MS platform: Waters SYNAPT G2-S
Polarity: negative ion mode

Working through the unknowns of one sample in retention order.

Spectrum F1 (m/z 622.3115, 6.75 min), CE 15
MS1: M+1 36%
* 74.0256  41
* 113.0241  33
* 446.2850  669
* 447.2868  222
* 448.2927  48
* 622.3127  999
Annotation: Tentative formulas, best first: C32H49NO9P- (score 0.23, explains 76%).

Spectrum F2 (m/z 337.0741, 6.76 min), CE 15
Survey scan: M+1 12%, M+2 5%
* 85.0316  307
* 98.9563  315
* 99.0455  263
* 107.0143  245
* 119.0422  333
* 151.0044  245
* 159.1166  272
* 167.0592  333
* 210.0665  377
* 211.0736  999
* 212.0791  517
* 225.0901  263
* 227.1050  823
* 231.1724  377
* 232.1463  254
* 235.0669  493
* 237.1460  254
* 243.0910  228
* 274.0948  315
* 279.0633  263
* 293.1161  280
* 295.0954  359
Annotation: Not annotated.

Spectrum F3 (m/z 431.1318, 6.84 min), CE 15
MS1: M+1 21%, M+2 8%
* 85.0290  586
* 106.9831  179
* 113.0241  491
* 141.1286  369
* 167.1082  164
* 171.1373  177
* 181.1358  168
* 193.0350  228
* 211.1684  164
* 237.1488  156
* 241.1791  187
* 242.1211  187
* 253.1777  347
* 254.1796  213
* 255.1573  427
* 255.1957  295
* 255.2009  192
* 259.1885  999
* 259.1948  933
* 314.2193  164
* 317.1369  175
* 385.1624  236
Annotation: Unassigned.

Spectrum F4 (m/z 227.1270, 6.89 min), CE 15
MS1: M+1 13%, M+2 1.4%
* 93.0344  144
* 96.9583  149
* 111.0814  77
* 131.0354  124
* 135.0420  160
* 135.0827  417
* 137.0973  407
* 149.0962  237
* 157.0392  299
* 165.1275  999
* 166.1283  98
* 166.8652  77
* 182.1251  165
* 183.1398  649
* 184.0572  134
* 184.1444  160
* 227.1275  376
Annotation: Likely formula C12H20O4 ([M-H]-, ion C12H19O4-). Estimated probability 0.79.
Peak formulas, by exact mass: 227.1275 = C12H19O4- (precursor) | 183.1398 = C11H19O2- | 165.1275 = C11H17O- | 149.0962 = C10H13O- | 137.0973 = C9H13O- | 135.0827 = C9H11O- | 131.0354 = C5H7O4- | 111.0814 = C7H11O- | 93.0344 = C6H5O-

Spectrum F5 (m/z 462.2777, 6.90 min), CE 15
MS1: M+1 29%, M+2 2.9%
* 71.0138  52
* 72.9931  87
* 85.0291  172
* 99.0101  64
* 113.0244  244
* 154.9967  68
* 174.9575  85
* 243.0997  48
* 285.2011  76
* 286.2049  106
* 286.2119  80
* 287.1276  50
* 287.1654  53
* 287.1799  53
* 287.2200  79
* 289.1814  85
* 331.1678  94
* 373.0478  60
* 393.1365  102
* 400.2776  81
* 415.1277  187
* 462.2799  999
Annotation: No confident match or formula.

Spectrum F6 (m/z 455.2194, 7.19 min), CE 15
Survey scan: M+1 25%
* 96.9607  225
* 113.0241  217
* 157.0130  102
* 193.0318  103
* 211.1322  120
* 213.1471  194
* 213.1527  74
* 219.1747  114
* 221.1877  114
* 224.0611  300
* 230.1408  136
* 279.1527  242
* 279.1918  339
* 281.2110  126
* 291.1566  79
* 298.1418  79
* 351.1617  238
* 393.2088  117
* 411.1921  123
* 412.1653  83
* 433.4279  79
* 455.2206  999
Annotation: Unassigned.

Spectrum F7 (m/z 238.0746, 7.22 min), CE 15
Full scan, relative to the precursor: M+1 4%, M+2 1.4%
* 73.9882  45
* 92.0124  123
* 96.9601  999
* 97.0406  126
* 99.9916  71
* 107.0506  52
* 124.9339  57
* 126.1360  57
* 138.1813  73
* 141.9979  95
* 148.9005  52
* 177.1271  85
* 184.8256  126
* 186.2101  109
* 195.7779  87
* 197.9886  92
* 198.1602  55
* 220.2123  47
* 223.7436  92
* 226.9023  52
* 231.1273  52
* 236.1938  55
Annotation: Likely multiply charged ion. This ion alone may not settle the call. Estimated probability 0.90.

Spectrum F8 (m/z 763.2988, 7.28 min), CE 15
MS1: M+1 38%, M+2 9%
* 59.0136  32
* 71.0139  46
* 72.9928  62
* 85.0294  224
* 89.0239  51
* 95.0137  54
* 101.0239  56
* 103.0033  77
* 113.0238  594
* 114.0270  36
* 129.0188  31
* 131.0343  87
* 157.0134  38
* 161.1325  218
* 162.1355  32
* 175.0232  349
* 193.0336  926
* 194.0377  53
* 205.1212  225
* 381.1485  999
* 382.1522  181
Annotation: Possibly a dimer of the ion at 381.1485.

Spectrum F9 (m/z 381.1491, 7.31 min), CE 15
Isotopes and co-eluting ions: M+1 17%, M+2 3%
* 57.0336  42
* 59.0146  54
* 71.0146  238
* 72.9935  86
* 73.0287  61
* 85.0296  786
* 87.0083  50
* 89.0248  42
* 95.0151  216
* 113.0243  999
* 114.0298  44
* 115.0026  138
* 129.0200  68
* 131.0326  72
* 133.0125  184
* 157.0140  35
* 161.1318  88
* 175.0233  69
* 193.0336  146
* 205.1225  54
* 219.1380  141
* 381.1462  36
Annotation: No confident match or formula.

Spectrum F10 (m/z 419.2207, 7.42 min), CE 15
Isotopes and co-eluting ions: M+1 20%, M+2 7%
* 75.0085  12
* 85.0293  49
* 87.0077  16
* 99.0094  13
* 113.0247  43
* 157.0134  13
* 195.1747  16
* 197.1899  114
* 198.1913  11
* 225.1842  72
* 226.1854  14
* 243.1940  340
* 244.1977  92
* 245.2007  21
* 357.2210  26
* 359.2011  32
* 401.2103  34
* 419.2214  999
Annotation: Losses from the precursor: H2O to 401.2103.

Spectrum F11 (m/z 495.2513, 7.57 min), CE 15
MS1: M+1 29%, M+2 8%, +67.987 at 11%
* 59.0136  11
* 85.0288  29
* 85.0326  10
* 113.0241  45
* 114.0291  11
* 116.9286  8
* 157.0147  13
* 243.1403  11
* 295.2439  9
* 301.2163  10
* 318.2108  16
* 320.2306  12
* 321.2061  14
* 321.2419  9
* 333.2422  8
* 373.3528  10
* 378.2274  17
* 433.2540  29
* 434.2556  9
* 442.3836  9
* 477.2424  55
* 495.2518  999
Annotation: Losses from the precursor: H2O to 477.2424.

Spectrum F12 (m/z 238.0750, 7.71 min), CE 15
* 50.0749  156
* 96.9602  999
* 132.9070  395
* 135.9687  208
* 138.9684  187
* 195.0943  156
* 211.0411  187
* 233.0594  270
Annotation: Tentative composition C8H16NO5S-. This scan alone may not settle the call. Much of the strong signal is not assigned to this ion.

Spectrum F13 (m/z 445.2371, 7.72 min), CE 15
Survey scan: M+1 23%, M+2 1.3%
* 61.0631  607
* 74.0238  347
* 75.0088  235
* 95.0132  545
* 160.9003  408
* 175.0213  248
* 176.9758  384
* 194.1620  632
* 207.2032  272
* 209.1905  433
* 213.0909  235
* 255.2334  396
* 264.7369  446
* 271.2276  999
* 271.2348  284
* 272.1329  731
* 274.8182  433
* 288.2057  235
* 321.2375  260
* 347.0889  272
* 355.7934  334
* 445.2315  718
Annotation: No confident match or formula.

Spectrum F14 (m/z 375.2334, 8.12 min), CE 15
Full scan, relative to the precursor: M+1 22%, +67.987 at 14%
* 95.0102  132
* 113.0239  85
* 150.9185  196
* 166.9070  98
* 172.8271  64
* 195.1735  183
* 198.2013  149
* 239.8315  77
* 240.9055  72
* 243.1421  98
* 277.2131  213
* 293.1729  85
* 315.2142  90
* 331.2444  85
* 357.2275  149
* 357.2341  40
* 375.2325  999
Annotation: Losses from the precursor: CO2 to 331.2444, C2H4O2 to 315.2142.

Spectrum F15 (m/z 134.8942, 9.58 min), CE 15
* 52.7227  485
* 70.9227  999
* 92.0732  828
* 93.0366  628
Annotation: Likely inorganic or metal-containing ion. This scan alone may not settle the call. Estimated probability 0.78. The spectrum may be mixed.

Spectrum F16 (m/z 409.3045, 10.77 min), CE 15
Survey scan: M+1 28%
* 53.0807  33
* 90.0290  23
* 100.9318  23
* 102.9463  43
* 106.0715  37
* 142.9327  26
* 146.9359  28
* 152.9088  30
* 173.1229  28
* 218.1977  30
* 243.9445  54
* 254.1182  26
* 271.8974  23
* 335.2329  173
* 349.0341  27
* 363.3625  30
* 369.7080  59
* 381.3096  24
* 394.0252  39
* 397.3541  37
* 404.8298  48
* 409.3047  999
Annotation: Losses from the precursor: CO to 381.3096.
